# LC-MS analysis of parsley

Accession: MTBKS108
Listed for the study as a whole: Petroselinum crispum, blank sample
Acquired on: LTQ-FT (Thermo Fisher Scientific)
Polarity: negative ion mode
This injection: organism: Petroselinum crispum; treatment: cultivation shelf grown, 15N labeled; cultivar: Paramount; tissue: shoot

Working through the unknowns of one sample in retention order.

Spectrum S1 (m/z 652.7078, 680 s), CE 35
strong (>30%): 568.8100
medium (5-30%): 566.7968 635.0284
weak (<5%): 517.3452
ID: Reads as inorganic or metal-containing ion. Confidence 0.65.

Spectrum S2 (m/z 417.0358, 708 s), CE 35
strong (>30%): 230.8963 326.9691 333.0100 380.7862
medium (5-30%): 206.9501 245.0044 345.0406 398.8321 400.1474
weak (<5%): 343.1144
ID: Reads as inorganic or metal-containing ion. Confidence 0.65.

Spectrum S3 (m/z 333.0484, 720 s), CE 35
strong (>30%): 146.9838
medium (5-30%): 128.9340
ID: Reads as inorganic or metal-containing ion. Confidence 0.65.

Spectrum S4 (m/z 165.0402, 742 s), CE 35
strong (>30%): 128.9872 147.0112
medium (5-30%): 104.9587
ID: Best ion formula, uncertain: C5H9O6-. Some main peaks are unassigned, so the spectrum may be mixed.

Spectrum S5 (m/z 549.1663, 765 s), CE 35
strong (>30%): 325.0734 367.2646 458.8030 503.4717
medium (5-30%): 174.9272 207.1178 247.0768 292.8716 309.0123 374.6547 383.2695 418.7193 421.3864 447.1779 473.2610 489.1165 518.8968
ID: Best ion formula, uncertain: C19H33O18-. This scan alone may not settle the call. Some main peaks are unassigned, so the spectrum may be mixed.

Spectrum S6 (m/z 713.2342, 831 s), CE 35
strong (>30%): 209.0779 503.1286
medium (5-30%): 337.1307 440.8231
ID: Candidate ion formulas, none certain: C38H37N2O12- (score 0.23, explains 86%). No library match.

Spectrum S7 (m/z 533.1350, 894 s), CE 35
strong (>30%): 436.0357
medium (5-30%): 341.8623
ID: Best ion formula, uncertain: C18H29O18-. This scan alone may not settle the call. Confidence 0.74.
Peak formulas, by exact mass: 436.0357: C11H16O18-•

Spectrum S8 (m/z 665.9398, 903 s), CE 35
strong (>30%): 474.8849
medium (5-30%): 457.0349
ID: Reads as inorganic or metal-containing ion. Confidence 0.65.

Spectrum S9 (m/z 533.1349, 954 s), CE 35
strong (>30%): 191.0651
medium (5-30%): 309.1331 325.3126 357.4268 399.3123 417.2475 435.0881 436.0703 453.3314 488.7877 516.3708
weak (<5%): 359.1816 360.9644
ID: Candidate ion formulas, none certain: C23H25N4O9S- (score 0.16, explains 44%). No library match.

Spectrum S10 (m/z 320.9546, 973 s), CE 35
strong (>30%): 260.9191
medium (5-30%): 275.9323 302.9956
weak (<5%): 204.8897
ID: Reads as inorganic or metal-containing ion. Confidence 0.65.

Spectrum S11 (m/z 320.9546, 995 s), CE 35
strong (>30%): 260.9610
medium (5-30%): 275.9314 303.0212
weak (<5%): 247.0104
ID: Reads as inorganic or metal-containing ion. Confidence 0.65.

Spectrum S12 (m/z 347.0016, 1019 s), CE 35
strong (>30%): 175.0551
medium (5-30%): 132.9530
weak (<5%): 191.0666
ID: Candidate ion formulas, none certain: C11H11N2O7S2- (score 0.26, explains 70%). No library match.

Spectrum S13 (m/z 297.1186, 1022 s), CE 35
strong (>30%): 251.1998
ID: Best ion formula, uncertain: C11H21O9-. This scan alone may not settle the call. Some main peaks are unassigned, so the spectrum may be mixed.

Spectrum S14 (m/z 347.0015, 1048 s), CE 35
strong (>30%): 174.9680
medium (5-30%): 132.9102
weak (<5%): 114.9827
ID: Reads as inorganic or metal-containing ion. Confidence 0.65.

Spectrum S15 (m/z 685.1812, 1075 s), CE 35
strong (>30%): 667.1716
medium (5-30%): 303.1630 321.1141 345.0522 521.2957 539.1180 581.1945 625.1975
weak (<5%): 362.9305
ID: Losses from the precursor: H2O to 667.1716. Candidate ion formulas, none certain: C39H29N2O10- (score 0.54, explains 77%). The first would be C39H30N2O10 as [M-H]-. Assuming C39H29N2O10-: main product ions: 667.1716 C39H27N2O9-, 321.1141 C20H17O4-. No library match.

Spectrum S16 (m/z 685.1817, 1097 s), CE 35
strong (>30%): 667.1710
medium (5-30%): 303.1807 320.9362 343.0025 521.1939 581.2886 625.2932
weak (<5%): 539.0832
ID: Losses from the precursor: H2O to 667.1710. Candidate ion formulas, none certain: C29H35FN2O14P- (score 0.64, explains 80%). The first would be C29H36FN2O14P as [M-H]-. Assuming C29H35FN2O14P-: fragment formulas: 667.1710 C29H33FN2O13P-, 303.1807 C15H27O6-. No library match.
